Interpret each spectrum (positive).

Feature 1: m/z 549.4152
241.216; 1 [C15H29O2+]
335.219; 30 [C18H32NaO4+]
336.224; 6
351.251; 5 [C19H36NaO4+]
379.282; 7 [C21H40NaO4+]
380.287; 2
393.299; 3 [C24H41O4+]
546.400; 2
547.433; 7
549.413; 100 [precursor]
Assignment: Likely formula C31H58O6 ([M+Na]+, ion C31H58NaO6+). A better scan would help confirm this. RT 426 s.

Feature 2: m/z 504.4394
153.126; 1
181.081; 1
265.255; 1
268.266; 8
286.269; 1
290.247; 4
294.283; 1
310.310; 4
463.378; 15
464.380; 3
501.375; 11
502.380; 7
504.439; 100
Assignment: Best ion formula, uncertain: C30H59NNaO3+. Another ion of the same compound would help confirm this. RT 432 s.

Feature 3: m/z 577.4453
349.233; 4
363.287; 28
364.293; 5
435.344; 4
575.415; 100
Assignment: Composition C33H62NaO6+; not identified further. A better scan would help confirm this. RT 432 s.

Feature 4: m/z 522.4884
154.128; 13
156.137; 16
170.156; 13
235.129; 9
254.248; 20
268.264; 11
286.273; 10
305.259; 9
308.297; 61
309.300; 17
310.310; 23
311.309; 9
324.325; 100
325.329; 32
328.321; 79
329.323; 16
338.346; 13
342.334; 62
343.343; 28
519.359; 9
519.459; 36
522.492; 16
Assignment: Best ion formula, uncertain: C33H64NO3+. RT 433 s.

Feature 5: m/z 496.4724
149.132; 12 [C11H17+]
156.138; 6 [C9H18NO+]
163.148; 7 [C12H19+]
170.154; 6 [C10H20NO+]
177.163; 5 [C13H21+]
184.170; 4 [C11H22NO+]
215.202; 7
247.242; 26 [C18H31+]
248.246; 6
265.253; 26 [C18H33O+]
266.255; 5
282.280; 100 [C18H36NO+]
283.282; 22
Assignment: Likely formula C31H61NO3 ([M+H]+, ion C31H62NO3+). RT 434 s.

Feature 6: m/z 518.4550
152.107; 5 [C9H14NO+]
240.232; 8 [C15H30NO+]
304.262; 69 [C18H35NNaO+]
305.264; 20
324.332; 5
516.446; 11
518.456; 100 [precursor]
Assignment: Best ion formula, uncertain: C31H61NNaO3+. Another ion of the same compound would help confirm this. RT 436 s.

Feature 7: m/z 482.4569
149.132; 9 [C11H17+]
151.148; 5 [C11H19+]
153.128; 5 [C10H17O+]
163.148; 6 [C12H19+]
177.164; 5 [C13H21+]
212.201; 5 [C13H26NO+]
233.227; 15 [C17H29+]
234.230; 5
251.237; 25 [C17H31O+]
252.242; 8
268.264; 100 [C17H34NO+]
269.266; 22
286.274; 7 [C17H36NO2+]
Assignment: Likely formula C30H59NO3 ([M+H]+, ion C30H60NO3+). RT 440 s.

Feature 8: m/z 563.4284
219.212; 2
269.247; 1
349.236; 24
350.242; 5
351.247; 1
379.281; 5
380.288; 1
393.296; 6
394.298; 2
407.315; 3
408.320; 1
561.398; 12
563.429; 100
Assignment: Best ion formula, uncertain: C32H60NaO6+. A better scan would help confirm this. RT 440 s.

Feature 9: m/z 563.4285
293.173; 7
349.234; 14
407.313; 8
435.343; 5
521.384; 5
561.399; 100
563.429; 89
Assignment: Composition C32H60NaO6+; not identified further. A better scan would help confirm this. RT 446 s.

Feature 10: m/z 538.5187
324.326; 74 [C21H42NO+]
325.330; 19
342.337; 100 [C21H44NO2+]
343.342; 22
538.523; 6 [precursor]
Assignment: Best ion formula, uncertain: C34H68NO3+. A better scan would help confirm this. RT 455 s.

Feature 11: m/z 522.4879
147.115; 5
148.118; 5
149.130; 8
151.111; 8 [C10H15O+]
156.139; 11
161.131; 9
167.140; 6
179.145; 5
184.171; 6
198.182; 5
215.203; 5
221.230; 9
245.225; 26
246.229; 7
263.238; 21 [C18H31O+]
268.268; 6
308.295; 87 [C20H38NO+]
309.297; 27
310.310; 100 [C20H40NO+]
311.316; 15
324.332; 12
325.328; 5
Assignment: Likely formula C33H63NO3 ([M+H]+, ion C33H64NO3+). A better scan would help confirm this. RT 455 s.

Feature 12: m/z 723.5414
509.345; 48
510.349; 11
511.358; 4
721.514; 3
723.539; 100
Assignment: Best ion formula, uncertain: C39H77N2NaO6P+. A better scan would help confirm this. RT 456 s.

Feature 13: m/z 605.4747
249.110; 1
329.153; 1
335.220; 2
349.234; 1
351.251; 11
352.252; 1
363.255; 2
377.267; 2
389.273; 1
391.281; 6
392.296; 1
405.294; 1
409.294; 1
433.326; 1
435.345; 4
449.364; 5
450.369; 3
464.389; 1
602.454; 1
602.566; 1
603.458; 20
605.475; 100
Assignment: Best ion formula, uncertain: C35H66NaO6+. A better scan would help confirm this. RT 460 s.

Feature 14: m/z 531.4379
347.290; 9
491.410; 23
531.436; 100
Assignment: Best ion formula, uncertain: C32H60NaO4+. A better scan would help confirm this. RT 463 s.

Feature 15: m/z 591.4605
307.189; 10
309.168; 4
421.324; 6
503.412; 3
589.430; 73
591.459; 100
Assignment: Best ion formula, uncertain: C34H64NaO6+. A better scan would help confirm this. RT 473 s.

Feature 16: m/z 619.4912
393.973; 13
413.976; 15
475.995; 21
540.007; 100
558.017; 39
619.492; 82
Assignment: Best ion formula, uncertain: C36H68NaO6+. A better scan would help confirm this. RT 476 s.

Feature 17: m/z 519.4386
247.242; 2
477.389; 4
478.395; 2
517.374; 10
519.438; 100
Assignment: Composition C31H60NaO4+; not identified further. Another ion of the same compound would help confirm this. RT 477 s.

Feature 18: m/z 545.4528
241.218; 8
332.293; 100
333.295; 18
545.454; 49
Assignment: Best ion formula, uncertain: C33H62NaO4+. A better scan would help confirm this. RT 482 s.

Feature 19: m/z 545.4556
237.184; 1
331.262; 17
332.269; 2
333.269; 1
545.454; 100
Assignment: Best ion formula, uncertain: C33H62NaO4+. A better scan would help confirm this. RT 487 s.

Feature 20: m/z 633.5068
181.087; 1 [C10H13O3+]
207.132; 1
235.168; 1
237.181; 1
363.261; 1
379.286; 3
380.284; 1
391.282; 1 [C22H40NaO4+]
405.298; 1 [C23H42NaO4+]
419.313; 7 [C24H44NaO4+]
420.320; 2
421.329; 6 [C24H46NaO4+]
422.337; 1
423.340; 1
435.344; 5 [C25H48NaO4+]
436.345; 2
449.362; 5 [C28H49O4+]
450.363; 2
463.375; 1 [C27H52NaO4+]
631.492; 9
633.507; 100 [precursor]
Assignment: Best ion formula, uncertain: C37H70NaO6+. A better scan would help confirm this. RT 489 s.

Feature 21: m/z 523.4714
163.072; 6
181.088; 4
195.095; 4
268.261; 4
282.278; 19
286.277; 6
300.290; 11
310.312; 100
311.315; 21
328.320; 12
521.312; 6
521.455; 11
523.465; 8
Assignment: Best ion formula, uncertain: C33H63O4+. A better scan would help confirm this. Much of the strong signal is not assigned to this ion. RT 490 s.

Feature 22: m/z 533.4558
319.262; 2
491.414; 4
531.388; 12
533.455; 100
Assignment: Best ion formula, uncertain: C32H62NaO4+. A better scan would help confirm this. RT 495 s.

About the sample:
Mass spectrometer: maXis
Sample metadata: material: synthetic acyl ester mixture with fatty acid C13:0; run type: standard; method: LC-MS/MS, maXis Q-ToF, positive mode
Project: Synthetic mixtures of acyl esters
